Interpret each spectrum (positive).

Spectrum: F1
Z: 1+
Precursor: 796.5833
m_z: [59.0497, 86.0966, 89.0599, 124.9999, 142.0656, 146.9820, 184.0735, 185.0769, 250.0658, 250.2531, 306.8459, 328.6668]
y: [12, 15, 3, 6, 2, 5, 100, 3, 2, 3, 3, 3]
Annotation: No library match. Formula: undetermined. Small ions: 86.0966 C5H12N+, 59.0497 C3H7O+. Retention 470 s.

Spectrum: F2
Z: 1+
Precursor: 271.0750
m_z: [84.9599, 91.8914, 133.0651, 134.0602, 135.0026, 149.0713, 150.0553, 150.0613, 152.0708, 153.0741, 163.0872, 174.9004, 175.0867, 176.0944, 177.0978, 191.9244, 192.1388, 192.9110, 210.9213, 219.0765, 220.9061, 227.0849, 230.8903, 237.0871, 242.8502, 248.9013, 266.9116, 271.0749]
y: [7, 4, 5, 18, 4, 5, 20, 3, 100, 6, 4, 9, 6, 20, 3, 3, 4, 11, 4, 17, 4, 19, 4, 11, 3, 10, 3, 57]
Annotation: Tentative composition C11H15N2O4S+. Retention 25 s.
Ranked candidates for C11H14N2O4S [M+H]+: Cc1ncc(CO)c(C2NC(C(=O)O)CS2)c1O (49%); other (51%)
Annotated peaks: 133.0651 C9H9O+; 134.0602 C8H8NO+; 149.0713 C8H9N2O+; 150.0553 C8H8NO2+; 152.0708 C8H10NO2+; 175.0867 C10H11N2O+; 176.0944 C10H12N2O+•; 219.0765 C11H11N2O3+; 227.0849 C10H15N2O2S+; 237.0871 C11H13N2O4+; 271.0749 C11H15N2O4S+ precursor

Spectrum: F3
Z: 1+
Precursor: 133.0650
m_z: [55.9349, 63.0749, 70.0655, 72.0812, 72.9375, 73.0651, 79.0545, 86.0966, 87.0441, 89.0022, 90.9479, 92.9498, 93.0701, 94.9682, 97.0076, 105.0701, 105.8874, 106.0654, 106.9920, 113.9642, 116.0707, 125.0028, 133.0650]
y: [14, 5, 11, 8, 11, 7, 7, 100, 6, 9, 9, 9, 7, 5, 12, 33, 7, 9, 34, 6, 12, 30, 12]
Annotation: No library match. Formula: undetermined. Losses from the precursor: CO to 105.0701. Small ions: 105.0701 C8H9+, 93.0701 C7H9+, 86.0966 C5H12N+, 79.0545 C6H7+, 72.0812 C4H10N+, 70.0655 C4H8N+. Possible markers: 86.0966 (leucine or isoleucine immonium). Retention 126 s.

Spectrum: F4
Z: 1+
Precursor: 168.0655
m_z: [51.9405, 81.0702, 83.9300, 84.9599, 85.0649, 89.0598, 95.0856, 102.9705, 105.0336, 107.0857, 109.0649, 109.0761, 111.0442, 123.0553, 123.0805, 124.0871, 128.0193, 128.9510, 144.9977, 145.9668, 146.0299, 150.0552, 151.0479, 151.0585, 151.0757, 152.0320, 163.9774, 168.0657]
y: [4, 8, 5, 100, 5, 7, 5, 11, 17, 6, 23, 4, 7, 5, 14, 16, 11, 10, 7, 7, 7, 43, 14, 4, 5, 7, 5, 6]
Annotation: C8H10NO3+; most likely C8H9NO3 as [M+H]+. No structure assigned. Much of the strong signal is not assigned to this ion. Retention 21 s.

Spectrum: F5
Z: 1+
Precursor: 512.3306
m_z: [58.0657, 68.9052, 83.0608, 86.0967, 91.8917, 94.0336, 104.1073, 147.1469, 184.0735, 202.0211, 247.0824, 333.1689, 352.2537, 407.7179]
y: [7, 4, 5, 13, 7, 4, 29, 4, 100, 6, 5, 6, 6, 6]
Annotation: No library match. Formula: undetermined. Small ions: 104.1073 C5H14NO+, 86.0967 C5H12N+, 58.0657 C3H8N+. Possible markers: 104.1073 (choline). Retention 235 s.

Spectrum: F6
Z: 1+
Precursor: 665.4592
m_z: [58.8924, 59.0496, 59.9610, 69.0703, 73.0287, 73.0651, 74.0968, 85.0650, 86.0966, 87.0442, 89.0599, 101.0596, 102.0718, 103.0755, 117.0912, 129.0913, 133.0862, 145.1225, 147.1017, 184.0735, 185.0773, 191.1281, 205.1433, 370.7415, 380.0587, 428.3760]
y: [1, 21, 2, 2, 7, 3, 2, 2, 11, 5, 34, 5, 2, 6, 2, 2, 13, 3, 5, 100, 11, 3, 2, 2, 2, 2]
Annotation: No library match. Formula: undetermined. Small ions: 147.1017 C7H15O3+, 133.0862 C6H13O3+, 103.0755 C5H11O2+, 89.0599 C4H9O2+, 87.0442 C4H7O2+, 86.0966 C5H12N+, 73.0287 C3H5O2+, 59.0496 C3H7O+. Possible markers: 89.0599 (polyethylene glycol unit). Retention 373 s.

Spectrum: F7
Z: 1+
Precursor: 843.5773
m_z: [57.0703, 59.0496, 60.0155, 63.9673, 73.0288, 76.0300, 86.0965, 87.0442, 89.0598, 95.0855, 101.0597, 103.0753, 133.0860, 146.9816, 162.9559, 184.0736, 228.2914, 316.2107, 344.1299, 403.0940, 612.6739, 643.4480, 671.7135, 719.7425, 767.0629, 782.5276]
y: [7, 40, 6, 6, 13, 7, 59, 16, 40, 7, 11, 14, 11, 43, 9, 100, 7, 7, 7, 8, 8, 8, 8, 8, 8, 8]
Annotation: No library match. Formula: undetermined. Small ions: 133.0860 C6H13O3+, 103.0753 C5H11O2+, 101.0597 C5H9O2+, 95.0855 C7H11+, 89.0598 C4H9O2+, 87.0442 C4H7O2+, 86.0965 C5H12N+, 73.0288 C3H5O2+, 59.0496 C3H7O+, 57.0703 C4H9+. Possible markers: 89.0598 (polyethylene glycol unit). Retention 422 s.

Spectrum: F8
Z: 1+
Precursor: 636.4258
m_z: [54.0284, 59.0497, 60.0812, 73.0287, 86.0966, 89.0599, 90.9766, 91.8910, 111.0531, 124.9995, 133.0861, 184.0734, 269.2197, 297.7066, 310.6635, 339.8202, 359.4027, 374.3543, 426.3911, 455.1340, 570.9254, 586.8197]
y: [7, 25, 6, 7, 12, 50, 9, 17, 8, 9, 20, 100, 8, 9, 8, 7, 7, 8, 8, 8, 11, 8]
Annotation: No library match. Formula: undetermined. Small ions: 133.0861 C6H13O3+, 89.0599 C4H9O2+, 86.0966 C5H12N+, 73.0287 C3H5O2+, 60.0812 C3H10N+, 59.0497 C3H7O+. Possible markers: 133.0861 (polyethylene glycol unit), 89.0599 (polyethylene glycol unit). Retention 349 s.

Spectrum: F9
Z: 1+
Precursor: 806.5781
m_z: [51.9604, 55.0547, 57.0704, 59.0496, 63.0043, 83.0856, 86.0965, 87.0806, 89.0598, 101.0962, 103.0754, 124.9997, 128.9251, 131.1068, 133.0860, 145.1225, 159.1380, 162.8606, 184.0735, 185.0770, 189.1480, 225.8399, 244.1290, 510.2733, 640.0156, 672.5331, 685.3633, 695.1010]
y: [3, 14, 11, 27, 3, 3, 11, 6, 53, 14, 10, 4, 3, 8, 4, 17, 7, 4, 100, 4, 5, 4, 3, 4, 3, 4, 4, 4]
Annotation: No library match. Formula: undetermined. Small ions: 159.1380 C9H19O2+, 145.1225 C8H17O2+, 131.1068 C7H15O2+, 103.0754 C5H11O2+, 101.0962 C6H13O+, 89.0598 C4H9O2+, 87.0806 C5H11O+, 86.0965 C5H12N+, 59.0496 C3H7O+, 57.0704 C4H9+, 55.0547 C4H7+. Possible markers: 89.0598 (polyethylene glycol unit). Retention 287 s.

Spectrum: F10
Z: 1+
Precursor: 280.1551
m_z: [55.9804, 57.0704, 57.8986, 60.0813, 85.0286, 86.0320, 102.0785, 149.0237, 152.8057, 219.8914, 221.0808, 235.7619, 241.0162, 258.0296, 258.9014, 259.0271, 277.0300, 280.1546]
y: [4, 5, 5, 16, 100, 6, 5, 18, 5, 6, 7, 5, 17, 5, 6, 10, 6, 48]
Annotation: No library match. Tentative formulas, best first: C15H22NO4+ 0.55. If C15H22NO4+: peaks explained: 221.0808 C12H13O4+, 149.0237 C8H5O3+, 85.0286 C4H5O2+, 60.0813 C3H10N+, 57.0704 C4H9+. Retention 129 s.

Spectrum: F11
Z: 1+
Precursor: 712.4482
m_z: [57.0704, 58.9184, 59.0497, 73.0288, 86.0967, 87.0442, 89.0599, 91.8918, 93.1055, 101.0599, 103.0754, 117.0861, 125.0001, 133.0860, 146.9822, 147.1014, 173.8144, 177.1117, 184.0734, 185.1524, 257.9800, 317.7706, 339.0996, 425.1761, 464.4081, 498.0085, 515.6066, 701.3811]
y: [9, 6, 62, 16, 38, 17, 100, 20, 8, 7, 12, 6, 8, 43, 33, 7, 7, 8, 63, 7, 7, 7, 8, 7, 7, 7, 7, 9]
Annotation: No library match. Formula: undetermined. Small ions: 147.1014 C7H15O3+, 133.0860 C6H13O3+, 103.0754 C5H11O2+, 101.0599 C5H9O2+, 89.0599 C4H9O2+, 87.0442 C4H7O2+, 86.0967 C5H12N+, 73.0288 C3H5O2+, 59.0497 C3H7O+, 57.0704 C4H9+. Possible markers: 133.0860 (polyethylene glycol unit), 89.0599 (polyethylene glycol unit). Retention 377 s.

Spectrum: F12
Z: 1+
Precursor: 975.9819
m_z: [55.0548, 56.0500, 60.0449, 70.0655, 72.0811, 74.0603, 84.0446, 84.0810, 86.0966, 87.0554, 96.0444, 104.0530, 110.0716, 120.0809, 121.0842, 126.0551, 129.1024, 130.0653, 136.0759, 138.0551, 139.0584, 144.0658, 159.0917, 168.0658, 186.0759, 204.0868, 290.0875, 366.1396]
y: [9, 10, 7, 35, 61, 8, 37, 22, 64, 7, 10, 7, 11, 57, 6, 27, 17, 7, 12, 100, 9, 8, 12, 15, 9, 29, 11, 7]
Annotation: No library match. Formula: undetermined. Small ions: 168.0658 C8H10NO3+, 159.0917 C10H11N2+, 144.0658 C6H10NO3+, 138.0551 C7H8NO2+, 136.0759 C8H10NO+, 130.0653 C9H8N+, 129.1024 C6H13N2O+, 126.0551 C6H8NO2+, 120.0809 C8H10N+, 110.0716 C5H8N3+, 96.0444 C5H6NO+, 87.0554 C3H7N2O+, 86.0966 C5H12N+, 84.0810 C5H10N+, 84.0446 C4H6NO+, 74.0603 C3H8NO+, 72.0811 C4H10N+, 70.0655 C4H8N+, 60.0449 C2H6NO+, 56.0500 C3H6N+, 55.0548 C4H7+. Possible markers: 120.0809 (phenylalanine immonium), 86.0966 (leucine or isoleucine immonium), 84.0810 (lysine or pipecolate immonium). Retention 242 s.

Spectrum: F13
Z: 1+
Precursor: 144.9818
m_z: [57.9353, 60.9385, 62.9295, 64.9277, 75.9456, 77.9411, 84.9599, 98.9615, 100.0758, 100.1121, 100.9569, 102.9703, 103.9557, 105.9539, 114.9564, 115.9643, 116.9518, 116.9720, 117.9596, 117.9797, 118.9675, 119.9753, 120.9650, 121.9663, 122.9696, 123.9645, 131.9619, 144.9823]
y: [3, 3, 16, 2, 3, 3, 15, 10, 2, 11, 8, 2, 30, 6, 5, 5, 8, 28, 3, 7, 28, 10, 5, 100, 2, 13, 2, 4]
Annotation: Likely inorganic or metal-containing ion. Retention 290 s.

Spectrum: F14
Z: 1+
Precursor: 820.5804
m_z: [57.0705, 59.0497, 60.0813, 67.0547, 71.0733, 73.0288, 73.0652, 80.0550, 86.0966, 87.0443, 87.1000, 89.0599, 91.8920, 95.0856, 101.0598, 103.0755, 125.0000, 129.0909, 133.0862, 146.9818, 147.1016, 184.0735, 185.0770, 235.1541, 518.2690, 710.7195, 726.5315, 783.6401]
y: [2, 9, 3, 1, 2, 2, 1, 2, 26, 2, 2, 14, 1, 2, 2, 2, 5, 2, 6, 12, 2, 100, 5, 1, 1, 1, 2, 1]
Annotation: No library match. Formula: undetermined. Small ions: 133.0862 C6H13O3+, 89.0599 C4H9O2+, 86.0966 C5H12N+, 59.0497 C3H7O+. Retention 407 s.

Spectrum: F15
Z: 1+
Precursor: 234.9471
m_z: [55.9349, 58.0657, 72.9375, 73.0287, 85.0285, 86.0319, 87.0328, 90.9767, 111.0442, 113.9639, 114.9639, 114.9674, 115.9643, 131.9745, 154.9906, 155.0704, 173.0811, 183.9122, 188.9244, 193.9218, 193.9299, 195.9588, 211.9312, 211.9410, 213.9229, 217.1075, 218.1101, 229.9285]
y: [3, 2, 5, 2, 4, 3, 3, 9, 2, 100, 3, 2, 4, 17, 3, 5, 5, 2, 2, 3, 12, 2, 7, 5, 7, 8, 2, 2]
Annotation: Likely inorganic or metal-containing ion. Retention 45 s.

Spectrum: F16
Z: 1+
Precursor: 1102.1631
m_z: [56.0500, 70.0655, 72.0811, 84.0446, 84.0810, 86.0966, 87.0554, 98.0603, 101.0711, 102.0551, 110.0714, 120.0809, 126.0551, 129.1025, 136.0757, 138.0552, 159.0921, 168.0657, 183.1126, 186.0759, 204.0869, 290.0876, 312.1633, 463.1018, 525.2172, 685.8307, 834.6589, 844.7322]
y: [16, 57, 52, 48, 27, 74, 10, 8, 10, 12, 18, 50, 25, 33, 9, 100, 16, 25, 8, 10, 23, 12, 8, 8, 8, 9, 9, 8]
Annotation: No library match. Formula: undetermined. Small ions: 168.0657 C8H10NO3+, 159.0921 C10H11N2+, 138.0552 C7H8NO2+, 136.0757 C8H10NO+, 129.1025 C6H13N2O+, 126.0551 C6H8NO2+, 120.0809 C8H10N+, 110.0714 C5H8N3+, 102.0551 C4H8NO2+, 101.0711 C4H9N2O+, 98.0603 C5H8NO+, 87.0554 C3H7N2O+, 86.0966 C5H12N+, 84.0810 C5H10N+, 84.0446 C4H6NO+, 72.0811 C4H10N+, 70.0655 C4H8N+, 56.0500 C3H6N+. Possible markers: 159.0921 (tryptophan immonium), 120.0809 (phenylalanine immonium), 110.0714 (histidine immonium). Retention 267 s.

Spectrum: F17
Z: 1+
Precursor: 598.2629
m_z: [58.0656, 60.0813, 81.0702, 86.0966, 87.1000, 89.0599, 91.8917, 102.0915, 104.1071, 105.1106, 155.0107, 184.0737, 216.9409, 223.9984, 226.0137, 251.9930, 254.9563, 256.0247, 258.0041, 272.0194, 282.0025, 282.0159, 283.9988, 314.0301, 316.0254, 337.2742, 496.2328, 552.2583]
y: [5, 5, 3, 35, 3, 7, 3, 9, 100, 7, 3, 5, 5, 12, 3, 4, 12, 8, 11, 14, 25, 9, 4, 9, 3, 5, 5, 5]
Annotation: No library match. Formula: undetermined. Small ions: 104.1071 C5H14NO+, 102.0915 C5H12NO+, 89.0599 C4H9O2+, 86.0966 C5H12N+, 58.0656 C3H8N+. Possible markers: 104.1071 (choline). Retention 304 s.

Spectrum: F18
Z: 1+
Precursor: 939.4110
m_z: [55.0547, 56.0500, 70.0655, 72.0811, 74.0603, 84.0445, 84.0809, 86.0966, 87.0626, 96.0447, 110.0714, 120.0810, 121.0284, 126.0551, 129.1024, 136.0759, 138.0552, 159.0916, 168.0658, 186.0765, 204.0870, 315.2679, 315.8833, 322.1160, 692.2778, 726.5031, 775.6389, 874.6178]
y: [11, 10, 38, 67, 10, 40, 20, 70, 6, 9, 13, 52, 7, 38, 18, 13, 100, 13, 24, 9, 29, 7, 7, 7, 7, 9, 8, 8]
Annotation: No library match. Formula: undetermined. Small ions: 168.0658 C8H10NO3+, 159.0916 C10H11N2+, 138.0552 C7H8NO2+, 136.0759 C8H10NO+, 129.1024 C6H13N2O+, 126.0551 C6H8NO2+, 120.0810 C8H10N+, 110.0714 C5H8N3+, 96.0447 C5H6NO+, 86.0966 C5H12N+, 84.0809 C5H10N+, 84.0445 C4H6NO+, 74.0603 C3H8NO+, 72.0811 C4H10N+, 70.0655 C4H8N+, 56.0500 C3H6N+, 55.0547 C4H7+. Possible markers: 120.0810 (phenylalanine immonium), 86.0966 (leucine or isoleucine immonium), 84.0809 (lysine or pipecolate immonium). Retention 241 s.

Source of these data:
Organism or sample type: Mus musculus
Acquired on: Q Exactive
Method: C18 positive mode DDA Q Exactive
Material: serum
Dataset: Maternal Infant Mouse Antibiotics
Repository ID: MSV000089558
